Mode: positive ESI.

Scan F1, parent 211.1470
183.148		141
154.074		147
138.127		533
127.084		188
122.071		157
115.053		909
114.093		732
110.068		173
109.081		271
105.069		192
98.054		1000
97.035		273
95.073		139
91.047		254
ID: Best ion formula, uncertain: C11H19N2O2+. This scan alone may not settle the call. tR 62 s.
Peak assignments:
105.069: C8H9+
114.093: C6H12NO+
115.053: C9H7+
138.127: C9H16N+
183.148: C10H19N2O+

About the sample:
Species: Streptomyces
Mass spectrometer: GCT
Setting: marine sponge-associated
Material: bacterial culture isolated from marine sponge
Dataset: Streptomyces from around Sabang island
